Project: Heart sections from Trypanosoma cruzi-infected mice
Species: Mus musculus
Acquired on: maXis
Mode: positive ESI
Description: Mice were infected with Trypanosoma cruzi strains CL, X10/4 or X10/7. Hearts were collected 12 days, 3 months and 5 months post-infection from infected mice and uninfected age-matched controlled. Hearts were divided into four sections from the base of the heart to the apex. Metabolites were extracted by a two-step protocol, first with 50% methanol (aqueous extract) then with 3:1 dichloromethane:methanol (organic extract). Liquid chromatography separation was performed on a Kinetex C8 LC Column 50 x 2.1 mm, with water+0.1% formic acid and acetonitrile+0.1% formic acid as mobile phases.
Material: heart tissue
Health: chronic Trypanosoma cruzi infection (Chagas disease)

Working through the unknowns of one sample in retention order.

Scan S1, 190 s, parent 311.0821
81.0707	17	C6H9+
92.0505	51	C6H6N+
95.0867	15	C7H11+
108.0464	63
110.0628	22
141.0539	27	C7H9O3+
156.0112	29	C6H6NO2S+
156.0777	100	C6H10N3O2+
172.0536	15	C6H10N3OS+
311.0859	22
[M+H]+ of C12H14N4O4S; best candidate, uncertain: Sulfadimethoxine, COc1cc(NS(=O)(=O)c2ccc(N)cc2)nc(OC)n1. Likely class: Benzene and substituted derivatives. (p = 0.64).
Ranked candidates for C12H14N4O4S [M+H]+: Sulfadimethoxine, COc1cc(NS(=O)(=O)c2ccc(N)cc2)nc(OC)n1 64%; Sulfadoxine, COc1ncnc(NS(=O)(=O)c2ccc(N)cc2)c1OC 20%; sulphamoprine, COc1cc(OC)nc(NS(=O)(=O)c2ccc(N)cc2)n1 11%; other 5%

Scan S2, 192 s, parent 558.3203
79.0563	37
81.0726	29
91.0559	36	C7H7+
93.0709	30	C7H9+
95.0875	25
105.0714	29	C8H9+
119.0861	20	C9H11+
131.0857	17	C10H11+
415.2945	13
417.3015	100	C26H41O4+
Composition C28H49NO8P+; not identified further. Likely class: Glycerophospholipids. A better scan would help confirm this. (p = 0.97)

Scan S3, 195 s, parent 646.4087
81.0713	3
86.0978	30	C5H12N+
87.1000	2
98.9851	2
104.1079	3
125.0015	32
184.0750	100
185.0783	4
186.0802	2
646.4072	4	C33H61NO9P+ precursor
Tentative composition C33H61NO9P+.

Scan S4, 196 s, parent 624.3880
86.0980	37	C5H12N+
87.1012	2
98.9856	4	H4O4P+
104.1082	3
125.0015	32
143.0118	2
184.0752	100
185.0781	8
341.3098	2
624.3886	2	C30H59NO10P+ precursor
Tentatively the lipid PC 22:1;O2 (C30H58NO10P, [M+H]+). (p = 0.94)

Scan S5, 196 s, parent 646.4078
81.0723	1
85.0294	1
86.0983	28	C5H12N+
87.1018	3
104.1083	4
125.0017	25
143.0124	3
184.0752	100
185.0788	5
646.4095	5	C33H61NO9P+ precursor
Tentative composition C33H61NO9P+.

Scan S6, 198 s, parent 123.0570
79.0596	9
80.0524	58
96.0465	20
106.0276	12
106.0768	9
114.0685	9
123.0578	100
Mass differences fit HCN to 96.0465, HNCO to 80.0524.

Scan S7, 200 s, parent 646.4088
84.0832	2
86.0977	42	C5H12N+
89.0619	3
98.9865	3
104.1084	3
125.0009	36
143.0094	3
184.0748	100
185.0775	7
646.4047	8	C33H61NO9P+ precursor
Tentative composition C33H61NO9P+.

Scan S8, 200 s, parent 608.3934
85.0301	5	C4H5O2+
86.0982	37	C5H12N+
87.1012	3
98.9855	3
104.1090	2
125.0016	31
143.0114	3
184.0751	100
185.0772	4
608.3950	3	C30H59NO9P+ precursor
Tentatively the lipid PC 22:1;O (C30H58NO9P, [M+H]+). (p = 0.65)

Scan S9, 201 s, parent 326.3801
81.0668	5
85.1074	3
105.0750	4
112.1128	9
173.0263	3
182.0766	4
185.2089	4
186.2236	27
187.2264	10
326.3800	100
Tentatively Didecyl-dimethylammonium, CCCCCCCCCC[N+](C)(C)CCCCCCCCCC or a related isomer (C22H48N, [M]+).

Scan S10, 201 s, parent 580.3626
81.0720	6
86.0984	27
95.0860	6	C7H11+
98.9863	6
125.0018	28
184.0752	100
185.0761	6
341.3056	6	C21H41O3+
439.3433	21	C26H47O5+
580.3605	11	C28H55NO9P+ precursor
Tentative composition C28H55NO9P+. (p = 0.81)

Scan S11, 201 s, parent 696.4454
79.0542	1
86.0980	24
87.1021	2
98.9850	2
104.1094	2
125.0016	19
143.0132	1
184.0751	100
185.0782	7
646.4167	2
Ranked ion formulas (unconfirmed): C39H63NNaO8+ (88% of fragment height). Small ions: 86.0980 C5H12N+.

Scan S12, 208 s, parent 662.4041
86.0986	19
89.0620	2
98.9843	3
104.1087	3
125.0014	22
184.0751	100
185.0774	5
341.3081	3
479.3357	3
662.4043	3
Tentative composition C33H61NO10P+.

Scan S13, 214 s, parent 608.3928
81.0713	11	C6H9+
85.0301	7	C4H5O2+
86.0982	26	C5H12N+
98.9857	4	H4O4P+
125.0009	32
184.0755	100
185.0784	4
465.3620	4
467.3648	3
608.3907	8	C30H59NO9P+ precursor
Tentatively the lipid PC 22:1;O (C30H58NO9P, [M+H]+). (p = 0.63)

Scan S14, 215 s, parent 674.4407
86.0982	31	C5H12N+
87.1014	2
98.9854	2
104.1086	4	C5H14NO+
125.0016	30
126.0058	1
143.0112	2
184.0750	100
185.0799	8
674.4410	2	C35H65NO9P+ precursor
Tentative composition C35H65NO9P+. Likely class: Glycerophospholipids. (p = 0.90)

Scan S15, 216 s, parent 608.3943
81.0716	4	C6H9+
85.0309	8
86.0976	30	C5H12N+
98.9858	4	H4O4P+
125.0017	32
184.0751	100
341.3022	6
425.3288	5	C25H45O5+
467.3741	5	C28H51O5+
608.3925	10	C30H59NO9P+ precursor
Tentatively the lipid PC 22:1;O (C30H58NO9P, [M+H]+). (p = 0.62)
